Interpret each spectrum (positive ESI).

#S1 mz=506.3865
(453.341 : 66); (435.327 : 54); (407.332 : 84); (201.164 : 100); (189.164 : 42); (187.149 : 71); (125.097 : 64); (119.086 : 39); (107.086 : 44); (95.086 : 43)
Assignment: Tentatively Asiatic Acid, CC1CCC2(C(=O)O)CCC3(C)C(=CCC4C5(C)CC(O)C(O)C(C)(CO)C5CCC43C)C2C1C or a related isomer (C30H48O5, [M+NH4]+). Class: Prenol lipids. Confidence 0.63. Retention 4.6 min.
Peak assignments: 95.086 C7H11+ | 107.086 C8H11+ | 119.086 C9H11+ | 125.097 C8H13O+ | 187.149 C14H19+ | 189.164 C14H21+ | 201.164 C15H21+ | 407.332 C29H43O+ (loss of CH9NO4) | 435.327 C30H43O2+ (loss of H9NO3)
Structure candidates for C30H48O5 [M+NH4]+, most likely first: Asiatic Acid, CC1CCC2(C(=O)O)CCC3(C)C(=CCC4C5(C)CC(O)C(O)C(C)(CO)C5CCC43C)C2C1C (0.28) | bayogenin, CC1(C)CCC2(C(=O)O)CCC3(C)C(=CCC4C5(C)CC(O)C(O)C(C)(CO)C5CCC43C)C2C1 (0.12) | uncaric acid, CC1CCC2(C(=O)O)CCC3(C)C(=CCC4C5(C)CCC(O)C(C)(C)C5C(O)CC43C)C2C1(C)O (0.09) | Uncargenin C, CC1(C)CCC2(C(=O)O)CCC3(C)C(=CCC4C5(C)CCC(O)C(C)(CO)C5C(O)CC43C)C2C1 (0.09) | arjunic acid, CC1(C)CCC2(C(=O)O)CCC3(C)C(=CCC4C5(C)CC(O)C(O)C(C)(C)C5CCC43C)C2C1O (0.06) | other (0.36)

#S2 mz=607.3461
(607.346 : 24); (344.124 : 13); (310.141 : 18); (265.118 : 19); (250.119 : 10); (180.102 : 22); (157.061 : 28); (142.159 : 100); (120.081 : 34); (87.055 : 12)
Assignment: By mass alone: 142.159 C9H20N+, 120.081 C8H10N+, 87.055 C3H7N2O+. Often a marker: 120.081 (phenylalanine immonium); isomers are possible. Retention 3.6 min.

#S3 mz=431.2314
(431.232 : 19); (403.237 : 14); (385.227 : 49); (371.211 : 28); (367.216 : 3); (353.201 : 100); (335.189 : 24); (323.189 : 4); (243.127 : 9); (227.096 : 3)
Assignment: Neutral losses: CO to 403.237, CH2O2 to 385.227, C2H4O2 to 371.211. Formula candidates: C27H31N2O3+ (95% of fragment height). Retention 4.3 min.

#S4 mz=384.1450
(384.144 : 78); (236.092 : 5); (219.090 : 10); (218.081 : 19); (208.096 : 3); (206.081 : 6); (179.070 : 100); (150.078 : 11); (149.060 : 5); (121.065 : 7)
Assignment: Tentatively Coulteropine, COc1c2c(cc3c1C(=O)Cc1ccc4c(c1CN(C)CC3)OCO4)OCO2 (C21H21NO6, [M+H]+). Confidence 0.64. Retention 3.0 min.
Peak assignments: 121.065 C8H9O+ | 149.060 C9H9O2+ | 179.070 C10H11O3+ | 206.081 C11H12NO3+ | 218.081 C12H12NO3+ | 236.092 C12H14NO4+ | 384.144 C21H22NO6+ (precursor)
Structure candidates for C21H21NO6 [M+H]+, most likely first: Coulteropine, COc1c2c(cc3c1C(=O)Cc1ccc4c(c1CN(C)CC3)OCO4)OCO2 (0.64) | other (0.36)

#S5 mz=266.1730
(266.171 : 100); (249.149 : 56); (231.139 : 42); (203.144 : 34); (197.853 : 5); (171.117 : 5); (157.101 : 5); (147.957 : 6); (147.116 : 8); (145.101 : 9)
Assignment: Best ion formula, uncertain: C13H25NNaO3+. Another ion of the same compound would help confirm this. Retention 3.7 min.

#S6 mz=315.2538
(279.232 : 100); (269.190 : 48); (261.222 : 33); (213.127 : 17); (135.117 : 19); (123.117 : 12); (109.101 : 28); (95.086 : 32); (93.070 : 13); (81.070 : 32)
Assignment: C18H35O4+; most likely C18H34O4 as [M+H]+. No structure assigned. Confidence 0.79. Retention 4.7 min.
Peak assignments: 81.070 C6H9+ | 93.070 C7H9+ | 95.086 C7H11+ | 109.101 C8H13+ | 123.117 C9H15+ | 135.117 C10H15+ | 261.222 C18H29O+ (loss of 3 H2O) | 279.232 C18H31O2+ (loss of 2 H2O)
Structure candidates for C18H34O4 [M+H]+, most likely first: 18-hydroxy-(9,10)-epoxy-octadecanoate, O=C(O)CCCCCCCC1OC1CCCCCCCCO (0.10) | other (0.90)

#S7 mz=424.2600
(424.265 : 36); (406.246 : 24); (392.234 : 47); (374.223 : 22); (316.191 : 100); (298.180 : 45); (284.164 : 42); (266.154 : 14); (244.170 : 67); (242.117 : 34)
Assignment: C25H34N3O3+; most likely C25H33N3O3 as [M+H]+. No structure assigned. Confidence 0.81. Retention 3.6 min.
Peak assignments: 242.117 C15H16NO2+ | 244.170 C16H22NO+ | 266.154 C18H20NO+ | 284.164 C18H22NO2+ | 298.180 C19H24NO2+ | 316.191 C19H26NO3+ | 374.223 C24H28N3O+ (loss of CH6O2) | 392.234 C24H30N3O2+ (loss of CH4O)

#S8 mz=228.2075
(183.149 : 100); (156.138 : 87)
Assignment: Best ion formula, uncertain: C12H26N3O+. Confidence 0.85. Retention 2.9 min.
Peak assignments: 156.138 C9H18NO+ (loss of C3H8N2) | 183.149 C10H19N2O+ (loss of C2H7N)

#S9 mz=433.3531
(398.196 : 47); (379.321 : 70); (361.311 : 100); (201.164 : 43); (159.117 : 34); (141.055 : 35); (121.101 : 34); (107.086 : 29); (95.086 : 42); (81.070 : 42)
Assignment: C24H49O6+; most likely C24H48O6 as [M+H]+. No structure assigned. A better scan would help confirm this. Confidence 0.71. Retention 4.7 min.
Peak assignments: 81.070 C6H9+ | 95.086 C7H11+ | 107.086 C8H11+ | 141.055 C7H9O3+ | 159.117 C12H15+ | 201.164 C15H21+ | 361.311 C24H41O2+ (loss of H8O4) | 379.321 C24H43O3+ (loss of 3 H2O)

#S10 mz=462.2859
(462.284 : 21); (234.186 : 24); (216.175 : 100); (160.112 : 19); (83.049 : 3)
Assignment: Formula candidates: C26H40NO6+ (100% of fragment height). Top candidate: [M+H]+ of C26H39NO6. Under C26H40NO6+: fragment formulas: 234.186 C15H24NO+, 216.175 C15H22N+, 160.112 C11H14N+. Retention 3.7 min.

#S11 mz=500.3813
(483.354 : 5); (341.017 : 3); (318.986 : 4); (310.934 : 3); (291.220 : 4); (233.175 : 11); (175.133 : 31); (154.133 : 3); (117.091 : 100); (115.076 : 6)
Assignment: [M+NH4]+ of C24H50O9, probably PPG (8), CC(O)COC(C)COC(C)COC(C)COC(C)COC(C)COC(C)COC(C)CO. Class: Organooxygen compounds. Confidence 0.76. Retention 3.8 min.
Peak assignments: 115.076 C6H11O2+ | 117.091 C6H13O2+ | 175.133 C9H19O3+ | 233.175 C12H25O4+ | 483.354 C24H51O9+ (loss of NH3)
Structure candidates for C24H50O9 [M+NH4]+, most likely first: PPG (8), CC(O)COC(C)COC(C)COC(C)COC(C)COC(C)COC(C)COC(C)CO (0.76) | OCCCOCCCOCCCOCCCOCCCOCCCOCCCOCCCO (0.05) | CC(O)COC(C)COC(C)COC(C)COCC(C)OCC(C)OCC(C)OCC(C)O (0.04) | other (0.15)

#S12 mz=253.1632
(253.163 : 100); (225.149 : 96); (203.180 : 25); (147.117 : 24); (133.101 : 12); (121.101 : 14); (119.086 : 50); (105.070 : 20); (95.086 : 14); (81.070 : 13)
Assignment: Best ion formula, uncertain: C11H25O6+. This spectrum alone may not be enough to confirm it. Retention 4.7 min.

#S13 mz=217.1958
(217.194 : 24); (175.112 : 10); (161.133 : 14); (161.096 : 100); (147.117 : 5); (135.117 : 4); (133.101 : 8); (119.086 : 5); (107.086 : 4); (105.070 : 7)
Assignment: The ion is C16H25+. A better scan would help confirm this. Some main peaks are unassigned, so the spectrum may be mixed. Retention 4.7 min.

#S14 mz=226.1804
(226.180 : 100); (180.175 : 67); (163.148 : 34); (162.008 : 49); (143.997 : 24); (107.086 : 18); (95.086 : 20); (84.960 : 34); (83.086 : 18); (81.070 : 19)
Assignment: Best ion formula, uncertain: C13H24NO2+. Confidence 0.80. Retention 3.7 min.
Peak assignments: 81.070 C6H9+ | 83.086 C6H11+ | 95.086 C7H11+ | 107.086 C8H11+ | 163.148 C12H19+ (loss of CH5NO2) | 180.175 C12H22N+ (loss of CH2O2) | 226.180 C13H24NO2+ (precursor)

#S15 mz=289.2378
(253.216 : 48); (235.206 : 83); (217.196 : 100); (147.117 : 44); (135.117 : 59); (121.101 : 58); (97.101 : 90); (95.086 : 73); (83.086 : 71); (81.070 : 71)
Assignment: C16H33O4+; most likely C16H32O4 as [M+H]+. No structure assigned. Class: Fatty Acyls. Confidence 0.99. Retention 3.9 min.
Peak assignments: 81.070 C6H9+ | 83.086 C6H11+ | 95.086 C7H11+ | 97.101 C7H13+ | 135.117 C10H15+ | 147.117 C11H15+ | 217.196 C16H25+ (loss of H8O4) | 235.206 C16H27O+ (loss of 3 H2O) | 253.216 C16H29O2+ (loss of 2 H2O)
Structure candidates for C16H32O4 [M+H]+, most likely first: 10,16-dihydroxyhexadecanoic acid, O=C(O)CCCCCCCCC(O)CCCCCCO (0.13) | 9,16-dihydroxy-palmitic acid, O=C(O)CCCCCCCC(O)CCCCCCCO (0.05) | 11,16-dihydroxyhexadecanoic acid, O=C(O)CCCCCCCCCC(O)CCCCCO (0.03) | other (0.79)

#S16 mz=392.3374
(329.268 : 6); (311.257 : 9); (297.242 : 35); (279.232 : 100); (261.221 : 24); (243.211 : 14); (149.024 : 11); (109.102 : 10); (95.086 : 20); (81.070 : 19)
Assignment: C21H46NO5+; most likely C21H42O5 as [M+NH4]+. No structure assigned. Class: Fatty Acyls. Confidence 0.84. Retention 4.4 min.
Peak assignments: 81.070 C6H9+ | 95.086 C7H11+ | 109.102 C8H13+ | 261.221 C18H29O+ | 279.232 C18H31O2+ | 297.242 C18H33O3+ (loss of C3H13NO2) | 311.257 C19H35O3+ (loss of C2H11NO2) | 329.268 C19H37O4+ (loss of C2H9NO)

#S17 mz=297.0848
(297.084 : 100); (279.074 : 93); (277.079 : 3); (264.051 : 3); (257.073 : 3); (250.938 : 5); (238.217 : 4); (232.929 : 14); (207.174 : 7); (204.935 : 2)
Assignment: [M+H]+ of C14H11F3N2O2, probably Flunixin, Cc1c(Nc2ncccc2C(=O)O)cccc1C(F)(F)F. Class: Benzene and substituted derivatives. Confidence 0.71. Retention 4.0 min.
Peak assignments: 279.074 C14H10F3N2O+ (loss of H2O) | 297.084 C14H12F3N2O2+ (precursor)
Structure candidates for C14H11F3N2O2 [M+H]+, most likely first: Flunixin, Cc1c(Nc2ncccc2C(=O)O)cccc1C(F)(F)F (0.71) | other (0.29)

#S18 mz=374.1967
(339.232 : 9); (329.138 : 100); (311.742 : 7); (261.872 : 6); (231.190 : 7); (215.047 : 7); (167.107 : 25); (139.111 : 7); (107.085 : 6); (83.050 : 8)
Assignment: Best ion formula, uncertain: C21H28NO5+. Confidence 0.60. Retention 4.5 min.
Peak assignments: 83.050 C5H7O+ | 107.085 C8H11+ | 139.111 C9H15O+ | 167.107 C10H15O2+ | 329.138 C19H21O5+ (loss of C2H7N)

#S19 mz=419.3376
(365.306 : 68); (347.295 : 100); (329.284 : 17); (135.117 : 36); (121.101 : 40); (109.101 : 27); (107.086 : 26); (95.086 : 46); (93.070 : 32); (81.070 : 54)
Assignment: Neutral losses: 3 H2O to 365.306. Formula candidates: C23H47O6+ (97% of fragment height). Top candidate: [M+H]+ of C23H46O6. Under C23H47O6+: peaks explained: 365.306 C23H41O3+, 347.295 C23H39O2+, 329.284 C23H37O+, 135.117 C10H15+, 109.101 C8H13+, 107.086 C8H11+, 95.086 C7H11+, 93.070 C7H9+, 81.070 C6H9+. Retention 4.5 min.

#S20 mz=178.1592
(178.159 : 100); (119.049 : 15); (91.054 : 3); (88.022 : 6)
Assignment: Best ion formula, uncertain: C12H20N+. Retention 2.8 min.

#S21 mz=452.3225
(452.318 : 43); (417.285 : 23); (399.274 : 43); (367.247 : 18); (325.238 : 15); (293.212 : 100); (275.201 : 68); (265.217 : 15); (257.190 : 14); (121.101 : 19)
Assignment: Neutral losses: H2O + NH3 to 417.285. Formula candidates: C26H46NO3S+ (95% of fragment height). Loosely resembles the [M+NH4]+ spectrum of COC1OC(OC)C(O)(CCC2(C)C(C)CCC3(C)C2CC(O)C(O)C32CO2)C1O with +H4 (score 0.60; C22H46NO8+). Retention 4.0 min.

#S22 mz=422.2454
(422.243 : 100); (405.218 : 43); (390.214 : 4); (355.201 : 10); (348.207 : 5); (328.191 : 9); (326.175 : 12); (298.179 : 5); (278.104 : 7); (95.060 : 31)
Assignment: Best ion formula, uncertain: C25H32N3O3+. A better scan would help confirm this. Confidence 0.84. Retention 3.2 min.
Peak assignments: 95.060 C5H7N2+ | 278.104 C17H14N2O2+• | 298.179 C19H24NO2+ | 326.175 C20H24NO3+ (loss of C5H8N2) | 328.191 C20H26NO3+ (loss of C5H6N2) | 348.207 C22H26N3O+ (loss of C3H6O2) | 355.201 C21H27N2O3+ (loss of C4H5N) | 405.218 C25H29N2O3+ (loss of NH3) | 422.243 C25H32N3O3+ (precursor)

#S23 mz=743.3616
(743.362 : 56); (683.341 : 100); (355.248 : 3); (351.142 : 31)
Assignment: Tentatively Cucurbitacin B 2-O-beta-D-glucoside, CC(=O)OC(C)(C)C=CC(=O)C(C)(O)C1C(O)CC2(C)C3CC=C4C(CC(OC5OC(CO)C(O)C(O)C5O)C(=O)C4(C)C)C3(C)C(=O)CC12C or a related isomer (C38H56O13, [M+Na]+). Class: Steroids and steroid derivatives. Confidence 0.51. Retention 3.7 min.
Peak assignments: 683.341 C36H52NaO11+ (loss of C2H4O2) | 743.362 C38H56NaO13+ (precursor)
Structure candidates for C38H56O13 [M+Na]+, most likely first: Cucurbitacin B 2-O-beta-D-glucoside, CC(=O)OC(C)(C)C=CC(=O)C(C)(O)C1C(O)CC2(C)C3CC=C4C(CC(OC5OC(CO)C(O)C(O)C5O)C(=O)C4(C)C)C3(C)C(=O)CC12C (0.51) | CC(=O)OC(C)(C)CCC(=O)C(C)(O)C1C(OC2OC(CO)C(O)C(O)C2O)CC2(C)C3CC=C4C(C=C(O)C(=O)C4(C)C)C3(C)C(=O)CC12C (0.06) | CC(=O)OC(C)(C)C=CC(=O)C(C)(O)C1C(O)CC2(C)C3CC=C4C(CC5OC6OC(CO)C(O)C(O)C6OC5(O)C4(C)C)C3(C)C(=O)CC12C (0.03) | other (0.40)

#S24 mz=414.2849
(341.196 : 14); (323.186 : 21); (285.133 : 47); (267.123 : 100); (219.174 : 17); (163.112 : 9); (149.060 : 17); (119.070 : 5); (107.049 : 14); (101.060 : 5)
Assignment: The ion is C22H40NO6+. Some main peaks are unassigned, so the spectrum may be mixed. Retention 4.6 min.

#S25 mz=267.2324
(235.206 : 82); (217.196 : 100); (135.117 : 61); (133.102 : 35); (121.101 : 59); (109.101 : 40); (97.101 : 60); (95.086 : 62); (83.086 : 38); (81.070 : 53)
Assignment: The ion is C17H31O2+. Confidence 1.00. Retention 4.7 min.
Peak assignments: 81.070 C6H9+ | 83.086 C6H11+ | 95.086 C7H11+ | 97.101 C7H13+ | 109.101 C8H13+ | 133.102 C10H13+ | 135.117 C10H15+ | 217.196 C16H25+ (loss of CH6O2) | 235.206 C16H27O+ (loss of CH4O)

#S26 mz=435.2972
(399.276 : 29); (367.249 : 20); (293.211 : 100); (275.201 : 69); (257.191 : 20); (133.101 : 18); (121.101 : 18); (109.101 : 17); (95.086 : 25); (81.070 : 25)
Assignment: Neutral losses: 2 H2O to 399.276. By mass alone: 133.101 C10H13+, 109.101 C8H13+, 95.086 C7H11+, 81.070 C6H9+. Formula candidates: C23H39N4O4+ (100% of fragment height). Retention 4.0 min.

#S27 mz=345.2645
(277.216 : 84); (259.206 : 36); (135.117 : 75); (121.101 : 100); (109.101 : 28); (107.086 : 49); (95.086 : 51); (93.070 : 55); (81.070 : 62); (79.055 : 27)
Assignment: A weak lead: FA 18:1;O3 methyl ester, C19H36O5, [M+H]+. Confidence 0.53. Retention 4.2 min.
Peak assignments: 79.055 C6H7+ | 81.070 C6H9+ | 93.070 C7H9+ | 95.086 C7H11+ | 107.086 C8H11+ | 109.101 C8H13+ | 135.117 C10H15+ | 259.206 C18H27O+ (loss of CH10O4) | 277.216 C18H29O2+ (loss of CH8O3)

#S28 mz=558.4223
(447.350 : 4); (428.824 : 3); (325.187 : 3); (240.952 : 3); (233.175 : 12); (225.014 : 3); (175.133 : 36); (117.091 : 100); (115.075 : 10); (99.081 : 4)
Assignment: Tentatively PPG (9), CC(O)COC(C)COC(C)COC(C)COC(C)COC(C)COC(C)COC(C)COC(C)CO (C27H56O10, [M+NH4]+). Class: Organooxygen compounds. Confidence 0.66. Retention 4.1 min.
Peak assignments: 115.075 C6H11O2+ | 117.091 C6H13O2+ | 175.133 C9H19O3+ | 233.175 C12H25O4+
Structure candidates for C27H56O10 [M+NH4]+, most likely first: PPG (9), CC(O)COC(C)COC(C)COC(C)COC(C)COC(C)COC(C)COC(C)COC(C)CO (0.66) | other (0.34)

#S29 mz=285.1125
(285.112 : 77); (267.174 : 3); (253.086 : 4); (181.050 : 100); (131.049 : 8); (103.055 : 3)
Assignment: Tentatively Flavokawain b, COc1cc(O)c(C(=O)C=Cc2ccccc2)c(OC)c1 or a related isomer (C17H16O4, [M+H]+). Confidence 0.57. Retention 4.5 min.
Peak assignments: 131.049 C9H7O+ | 181.050 C9H9O4+ | 285.112 C17H17O4+ (precursor)
Structure candidates for C17H16O4 [M+H]+, most likely first: Flavokawain b, COc1cc(O)c(C(=O)C=Cc2ccccc2)c(OC)c1 (0.18) | Alpinetin Methyl Ether, COc1cc(OC)c2c(c1)OC(c1ccccc1)CC2=O (0.09) | 2',4'-dihydroxy-3'-methyl-6'-methoxychalcone, COc1cc(O)c(C)c(O)c1C(=O)C=Cc1ccccc1 (0.03) | other (0.70)

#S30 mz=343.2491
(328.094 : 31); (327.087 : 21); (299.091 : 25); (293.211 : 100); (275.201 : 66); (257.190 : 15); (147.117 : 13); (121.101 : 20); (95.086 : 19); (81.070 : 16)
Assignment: C19H35O5+; most likely C19H34O5 as [M+H]+. No structure assigned. Confidence 0.86. Retention 4.3 min.
Peak assignments: 81.070 C6H9+ | 95.086 C7H11+ | 147.117 C11H15+ | 257.190 C18H25O+ (loss of CH10O4) | 275.201 C18H27O2+ (loss of CH8O3) | 293.211 C18H29O3+ (loss of CH6O2)

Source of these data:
The study covers: Pseudomonas, Bacillus, Melon
Acquired on: Q Exactive
Sample: material: soil; treatment: Pseudomonas 3610
Data set: bacterized plants
